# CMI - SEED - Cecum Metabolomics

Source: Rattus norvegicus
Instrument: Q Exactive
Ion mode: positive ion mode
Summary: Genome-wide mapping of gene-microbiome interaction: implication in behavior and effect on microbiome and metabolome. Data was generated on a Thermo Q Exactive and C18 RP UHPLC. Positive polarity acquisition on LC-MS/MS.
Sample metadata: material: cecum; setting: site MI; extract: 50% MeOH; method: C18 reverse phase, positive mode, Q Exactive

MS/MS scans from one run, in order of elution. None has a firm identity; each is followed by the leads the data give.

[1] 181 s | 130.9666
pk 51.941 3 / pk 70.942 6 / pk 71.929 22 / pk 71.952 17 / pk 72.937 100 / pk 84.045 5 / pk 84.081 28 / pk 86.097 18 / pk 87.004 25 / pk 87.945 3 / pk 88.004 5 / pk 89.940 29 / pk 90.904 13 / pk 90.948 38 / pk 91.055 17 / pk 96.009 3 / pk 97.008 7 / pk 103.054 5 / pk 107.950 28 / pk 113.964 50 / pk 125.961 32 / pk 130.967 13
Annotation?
Likely inorganic or metal-containing ion. Estimated probability 0.80.

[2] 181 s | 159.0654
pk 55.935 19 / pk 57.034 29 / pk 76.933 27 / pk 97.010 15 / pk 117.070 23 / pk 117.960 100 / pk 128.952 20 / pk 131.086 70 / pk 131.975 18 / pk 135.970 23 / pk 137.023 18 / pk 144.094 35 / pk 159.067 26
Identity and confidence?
Likely inorganic or metal-containing ion. A better scan would help confirm this. Estimated probability 0.78.

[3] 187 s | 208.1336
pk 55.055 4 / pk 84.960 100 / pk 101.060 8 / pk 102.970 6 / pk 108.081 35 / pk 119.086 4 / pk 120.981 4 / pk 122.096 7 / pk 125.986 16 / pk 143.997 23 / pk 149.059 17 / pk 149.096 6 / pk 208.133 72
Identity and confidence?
Composition C12H18NO2+; not identified further. A better scan would help confirm this. Much of the strong signal is not assigned to this ion.

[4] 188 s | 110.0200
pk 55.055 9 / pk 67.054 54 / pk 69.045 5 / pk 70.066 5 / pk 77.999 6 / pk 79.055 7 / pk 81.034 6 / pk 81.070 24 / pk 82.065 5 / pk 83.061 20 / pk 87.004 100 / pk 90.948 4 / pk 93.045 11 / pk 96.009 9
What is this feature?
Reads as magnesium adduct ion (MgC2H4N3O+). A better scan would help confirm this. Estimated probability 0.90.

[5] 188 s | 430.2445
pk 70.065 8 <C4H8N+> / pk 81.070 10 <C6H9+> / pk 84.081 9 <C5H10N+ tetrahydropyridinium (piperidine type)> / pk 86.096 6 <C5H12N+> / pk 102.091 9 <C5H12NO+> / pk 109.038 6 / pk 123.117 26 <C9H15+> / pk 159.066 24 <C7H11O4+ (piece *CCOC(=O)CCC(=O)OC)> / pk 216.123 100 <C10H18NO4+> / pk 222.745 6 / pk 232.226 7 / pk 240.756 6 / pk 277.331 7 / pk 430.245 26 <C21H36NO8+ precursor>
What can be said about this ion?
[M+H]+ of C21H35NO8, probably COC(=O)CCC(=O)OCCN1C(C)(C)CC(OC(=O)CCC(=O)OC)CC1(C)C. Estimated probability 0.74.
Candidates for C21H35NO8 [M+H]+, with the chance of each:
- 0.74 COC(=O)CCC(=O)OCCN1C(C)(C)CC(OC(=O)CCC(=O)OC)CC1(C)C
- 0.26 none of these

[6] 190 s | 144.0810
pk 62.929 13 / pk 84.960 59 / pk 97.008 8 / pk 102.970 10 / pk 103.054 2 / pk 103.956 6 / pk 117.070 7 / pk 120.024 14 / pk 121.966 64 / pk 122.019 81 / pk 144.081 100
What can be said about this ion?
Composition C10H10N+; not identified further. Another ion of the same compound would help confirm this. Much of the strong signal is not assigned to this ion.

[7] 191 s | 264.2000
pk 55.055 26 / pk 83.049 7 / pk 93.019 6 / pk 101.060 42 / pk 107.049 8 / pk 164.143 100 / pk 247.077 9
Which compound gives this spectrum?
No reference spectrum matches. Formula candidates: C13H30NO2S+ 0.24. Small ions: 55.055 C4H7+.

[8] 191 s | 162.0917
pk 55.004 2 / pk 80.945 4 / pk 84.960 12 / pk 91.054 4 <C7H7+ (loss of C3H5NO)> / pk 96.858 3 / pk 103.054 4 / pk 116.966 12 / pk 117.070 3 / pk 119.086 6 <C9H11+ (loss of HNCO)> / pk 129.921 3 / pk 138.986 3 / pk 139.982 25 / pk 144.081 100 <C10H10N+ (loss of H2O)> / pk 145.084 3 / pk 162.091 28 <C10H12NO+ precursor>
Identity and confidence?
[M+H]+ of C10H11NO, probably Indole-3-ethanol, OCCc1c[nH]c2ccccc12. Class: Indoles and derivatives. Estimated probability 0.72.
Candidates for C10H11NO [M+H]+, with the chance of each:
- 0.72 Indole-3-ethanol, OCCc1c[nH]c2ccccc12
- 0.28 none of these

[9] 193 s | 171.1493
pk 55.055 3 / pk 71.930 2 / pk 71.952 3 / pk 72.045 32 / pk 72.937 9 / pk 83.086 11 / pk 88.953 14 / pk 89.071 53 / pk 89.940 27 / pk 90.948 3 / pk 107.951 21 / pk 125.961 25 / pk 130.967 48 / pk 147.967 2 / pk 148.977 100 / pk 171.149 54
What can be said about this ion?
Ion formula probably C9H19N2O+. Much of the strong signal is not assigned to this ion.

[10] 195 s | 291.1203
pk 55.055 2 <C4H7+> / pk 85.993 2 / pk 123.081 3 <C8H11O+ (loss of C6H9NaO4)> / pk 126.092 3 / pk 149.097 3 <C10H13O+ (loss of C4H7NaO4)> / pk 171.212 2 / pk 263.140 3 / pk 273.110 5 <C14H18NaO4+ (loss of H2O)> / pk 291.119 100 <C14H20NaO5+ precursor>
Annotation?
Ion formula probably C14H20NaO5+. Estimated probability 0.81.

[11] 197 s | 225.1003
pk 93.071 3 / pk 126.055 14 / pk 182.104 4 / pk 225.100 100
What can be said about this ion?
Ion formula probably C12H14N2NaO+. Another ion of the same compound would help confirm this.

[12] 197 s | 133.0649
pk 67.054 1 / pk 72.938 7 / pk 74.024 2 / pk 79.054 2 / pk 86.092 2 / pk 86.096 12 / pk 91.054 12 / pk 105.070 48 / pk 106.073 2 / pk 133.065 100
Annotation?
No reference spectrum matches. No confident formula. Neutral losses: CO to 105.070, C2H2O to 91.054. Small ions: 105.070 C8H9+, 91.054 C7H7+, 86.096 C5H12N+. Possible markers: 91.054 (benzyl or tropylium), 86.096 (leucine or isoleucine immonium).

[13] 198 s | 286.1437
pk 107.049 20 <C7H7O+ hydroxybenzyl> / pk 115.916 3 / pk 121.065 100 <C8H9O+ (piece *CCc1ccc(O)cc1)> / pk 138.092 36 <C8H12NO+ (piece *NCCc1ccc(O)cc1)> / pk 170.061 3 / pk 186.092 3 / pk 225.091 16 <C15H13O2+ (loss of C2H7NO)> / pk 226.096 4 / pk 267.105 3 / pk 286.144 22 <C17H20NO3+ precursor>
Which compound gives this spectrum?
[M+H]+ of C17H19NO3, probably 3-(4-hydroxyphenyl)-N-[2-(4-hydroxyphenyl)ethyl]propanamide, O=C(CCc1ccc(O)cc1)NCCc1ccc(O)cc1. Estimated probability 0.72.
Candidates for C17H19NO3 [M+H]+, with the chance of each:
- 0.72 3-(4-hydroxyphenyl)-N-[2-(4-hydroxyphenyl)ethyl]propanamide, O=C(CCc1ccc(O)cc1)NCCc1ccc(O)cc1
- 0.28 none of these

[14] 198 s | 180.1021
pk 56.965 15 / pk 97.991 7 / pk 107.073 1 / pk 110.097 2 <C7H12N+ (loss of C3H2O2)> / pk 116.002 5 / pk 116.972 3 / pk 120.081 13 <C8H10N+ (loss of C2H4O2)> / pk 121.089 9 <C8H11N+•> / pk 134.012 2 / pk 134.096 2 <C9H12N+ (loss of CH2O2)> / pk 136.112 4 <C9H14N+ (loss of CO2)> / pk 138.091 15 <C8H12NO+ (loss of C2H2O)> / pk 140.068 2 / pk 162.091 6 <C10H12NO+ (loss of H2O)> / pk 180.102 100 <C10H14NO2+ precursor>
What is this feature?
Composition C10H14NO2+; not identified further. Estimated probability 0.99.

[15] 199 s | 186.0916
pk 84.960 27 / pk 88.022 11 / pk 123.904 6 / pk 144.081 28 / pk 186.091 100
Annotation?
Composition C12H12NO+; not identified further. A better scan would help confirm this.

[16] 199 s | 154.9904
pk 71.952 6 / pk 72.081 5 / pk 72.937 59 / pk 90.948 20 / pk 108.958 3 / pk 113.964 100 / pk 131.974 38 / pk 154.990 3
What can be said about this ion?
Likely inorganic or metal-containing ion. Estimated probability 0.80.

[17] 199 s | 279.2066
pk 55.055 23 <C4H7+> / pk 83.049 6 <C5H7O+ (loss of C11H20N2O)> / pk 85.969 3 / pk 101.060 32 <C5H9O2+ (loss of C11H18N2)> / pk 120.081 5 <C8H10N+ (loss of C8H17NO2)> / pk 123.092 8 <C7H11N2+ (loss of C9H16O2)> / pk 179.154 36 <C11H19N2+ (loss of C5H8O2)> / pk 223.144 6 <C12H19N2O2+ (loss of C4H8)> / pk 257.996 4 / pk 279.207 100 <C16H27N2O2+ precursor>
What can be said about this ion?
Ion formula probably C16H27N2O2+. Estimated probability 0.87.

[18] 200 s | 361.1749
pk 147.865 7 / pk 148.075 7 / pk 182.120 7 / pk 204.064 44 <C9H11NNaO3+ (loss of C8H15NO2)> / pk 313.735 7 / pk 361.173 100 <C17H26N2NaO5+ precursor>
Best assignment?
Ion formula probably C17H26N2NaO5+. A better scan would help confirm this. Estimated probability 0.61.

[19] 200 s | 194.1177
pk 58.066 17 <C3H8N+ (loss of C8H8O2)> / pk 70.942 1 / pk 71.952 19 / pk 107.049 3 <C7H7O+ (loss of C4H9NO)> / pk 111.968 5 / pk 112.978 6 / pk 129.979 2 / pk 130.989 5 / pk 135.044 58 <C8H7O2+ (loss of C3H9N)> / pk 136.048 2 / pk 152.200 1 / pk 194.118 100 <C11H16NO2+ precursor>
Which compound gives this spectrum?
Ion C11H16NO2+, likely [M]+ of C11H16NO2; structure open. Estimated probability 0.81.
Candidates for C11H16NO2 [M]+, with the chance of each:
- 0.48 (4-carboxyphenyl)methyl-trimethylazanium, C[N+](C)(C)Cc1ccc(C(=O)O)cc1
- 0.03 (3-carboxyphenyl)methyl-trimethylazanium, C[N+](C)(C)Cc1cccc(C(=O)O)c1
- 0.49 none of these
